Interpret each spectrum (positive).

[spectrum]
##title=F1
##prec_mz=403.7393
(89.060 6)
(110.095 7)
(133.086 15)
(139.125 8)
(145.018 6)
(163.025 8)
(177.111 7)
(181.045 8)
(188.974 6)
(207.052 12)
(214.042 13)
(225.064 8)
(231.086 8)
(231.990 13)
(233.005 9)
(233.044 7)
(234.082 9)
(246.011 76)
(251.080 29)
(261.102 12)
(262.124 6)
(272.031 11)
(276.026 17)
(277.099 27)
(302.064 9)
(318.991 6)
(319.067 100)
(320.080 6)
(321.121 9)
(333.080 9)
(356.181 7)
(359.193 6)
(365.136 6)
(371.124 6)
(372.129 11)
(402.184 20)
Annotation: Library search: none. No formula scored well. Fragments with one fitting formula: 89.060 C4H9O2+. Retention 3.7 min.

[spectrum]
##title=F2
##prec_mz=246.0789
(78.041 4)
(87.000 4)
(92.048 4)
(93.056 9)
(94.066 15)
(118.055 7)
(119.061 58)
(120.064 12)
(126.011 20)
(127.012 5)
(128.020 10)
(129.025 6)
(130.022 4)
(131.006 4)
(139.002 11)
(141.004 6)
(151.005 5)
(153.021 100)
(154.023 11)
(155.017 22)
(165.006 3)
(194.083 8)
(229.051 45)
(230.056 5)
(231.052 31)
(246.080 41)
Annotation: C13H13ClN3+; most likely C13H12ClN3 as [M+H]+. No structure assigned. (p = 0.86). Retention 3.4 min.
Possible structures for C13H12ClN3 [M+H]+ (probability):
N=C(c1ccc(N)cc1)c1cc(Cl)ccc1N (in silico) 0.07
2-(2-chlorophenyl)-1-phenylguanidine, NC(=Nc1ccccc1Cl)Nc1ccccc1 0.04
none of these 0.89
Peak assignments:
126.011 C6H5ClN+
151.005 C7H4ClN2+ (loss of C6H9N)
153.021 C7H6ClN2+ (loss of C6H7N)
229.051 C13H10ClN2+ (loss of NH3)
246.080 precursor

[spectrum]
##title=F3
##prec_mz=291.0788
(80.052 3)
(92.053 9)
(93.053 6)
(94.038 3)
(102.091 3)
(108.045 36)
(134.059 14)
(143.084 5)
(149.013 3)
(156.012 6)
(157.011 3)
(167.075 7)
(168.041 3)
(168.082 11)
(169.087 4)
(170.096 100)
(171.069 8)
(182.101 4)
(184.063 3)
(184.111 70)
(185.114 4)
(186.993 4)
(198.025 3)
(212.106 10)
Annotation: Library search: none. Formula candidates: C14H15N2O3S+ (88% of fragment height). Top candidate: [M+H]+ of C14H14N2O3S. Under C14H15N2O3S+: main product ions: 212.106 C14H14NO+, 184.111 C13H14N+, 170.096 C12H12N+, 168.082 C12H10N+, 156.012 C6H6NO2S+, 143.084 C11H11+, 134.059 C8H8NO+, 108.045 C6H6NO+, 93.053 C3H9O3+. Retention 3.5 min.

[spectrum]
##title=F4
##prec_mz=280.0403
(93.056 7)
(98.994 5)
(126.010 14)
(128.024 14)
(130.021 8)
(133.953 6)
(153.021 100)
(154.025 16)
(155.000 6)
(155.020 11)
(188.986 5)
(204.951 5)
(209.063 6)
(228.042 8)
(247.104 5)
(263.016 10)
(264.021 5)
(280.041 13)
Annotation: C13H12Cl2N3+; most likely C13H11Cl2N3 as [M+H]+. No structure assigned. (p = 0.76). Retention 3.7 min.
Possible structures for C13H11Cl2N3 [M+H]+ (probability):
1,2-bis(4-chlorophenyl)guanidine, NC(=Nc1ccc(Cl)cc1)Nc1ccc(Cl)cc1 0.08
1-(3-chlorophenyl)-2-(4-chlorophenyl)guanidine, NC(=Nc1ccc(Cl)cc1)Nc1cccc(Cl)c1 0.04
none of these 0.88
Peak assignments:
126.010 C6H5ClN+
153.021 C7H6ClN2+
280.041 precursor

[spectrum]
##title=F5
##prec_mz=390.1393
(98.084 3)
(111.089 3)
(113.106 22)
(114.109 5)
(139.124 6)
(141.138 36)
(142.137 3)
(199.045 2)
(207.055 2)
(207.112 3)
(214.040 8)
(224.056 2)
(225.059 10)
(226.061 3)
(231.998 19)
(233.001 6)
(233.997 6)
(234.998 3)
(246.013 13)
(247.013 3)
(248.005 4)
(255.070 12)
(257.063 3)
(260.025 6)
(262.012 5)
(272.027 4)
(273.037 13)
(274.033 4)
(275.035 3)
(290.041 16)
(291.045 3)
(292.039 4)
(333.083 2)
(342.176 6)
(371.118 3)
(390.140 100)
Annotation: C20H25ClN3OS+; most likely C20H24ClN3OS as [M+H]+. No structure assigned. Class: Benzothiazines. (p = 0.81). Retention 3.6 min.
Possible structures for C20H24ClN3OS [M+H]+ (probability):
CN1CCN(CCCN2c3ccccc3[S+]([O-])c3ccc(Cl)cc32)CC1 0.13
7-hydroxyprochlorperazine, CN1CCN(CCCN2c3ccc(O)cc3Sc3ccc(Cl)cc32)CC1 0.10
CN1CCN(CCCN2c3cc(Cl)ccc3Sc3c(O)cccc32)CC1 (in silico) 0.04
none of these 0.73
Peak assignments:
113.106 C6H13N2+
141.138 C8H17N2+
224.056 C10H11ClN3O+
231.998 C12H7ClNS+
246.013 C13H9ClNS+
272.027 C15H11ClNS+
290.041 C15H13ClNOS+
333.083 C17H18ClN2OS+ (loss of C3H7N)
390.140 precursor

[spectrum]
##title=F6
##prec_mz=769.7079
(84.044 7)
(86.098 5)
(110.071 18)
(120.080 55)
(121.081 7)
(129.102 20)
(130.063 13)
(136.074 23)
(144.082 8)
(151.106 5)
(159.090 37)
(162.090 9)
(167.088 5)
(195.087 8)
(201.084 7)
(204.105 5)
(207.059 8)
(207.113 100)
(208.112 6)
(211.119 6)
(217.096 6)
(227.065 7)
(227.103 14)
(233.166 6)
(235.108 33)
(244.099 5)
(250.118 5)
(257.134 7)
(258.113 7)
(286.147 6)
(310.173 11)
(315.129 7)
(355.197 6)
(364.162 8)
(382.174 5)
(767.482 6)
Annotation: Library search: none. No formula scored well. Fragments with one fitting formula: 151.106 C5H15N2O3+, 84.044 C4H6NO+. Retention 5.2 min.

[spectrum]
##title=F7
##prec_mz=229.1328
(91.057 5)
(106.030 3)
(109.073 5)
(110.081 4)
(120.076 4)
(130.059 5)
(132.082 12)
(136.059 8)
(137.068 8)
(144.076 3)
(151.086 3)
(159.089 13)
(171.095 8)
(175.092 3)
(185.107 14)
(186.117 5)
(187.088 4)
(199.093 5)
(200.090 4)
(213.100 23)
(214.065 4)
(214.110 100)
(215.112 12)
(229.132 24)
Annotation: Tentative composition C14H17N2O+. This spectrum alone may not be enough to confirm it. (p = 0.55). Retention 4.5 min.
Possible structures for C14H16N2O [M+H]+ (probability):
Aureusimine B, CC(C)c1ncc(Cc2ccccc2)[nH]c1=O 0.31
none of these 0.69
Peak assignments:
132.082 C9H10N+ (loss of C5H7NO)
185.107 C12H13N2+ (loss of C2H4O)
213.100 C13H13N2O+ (loss of CH4)
229.132 precursor

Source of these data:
Species: Homo sapiens
Mass spectrometer: maXis
Run details: material: plasma
Dataset: S aureus infection biomarkers
Repository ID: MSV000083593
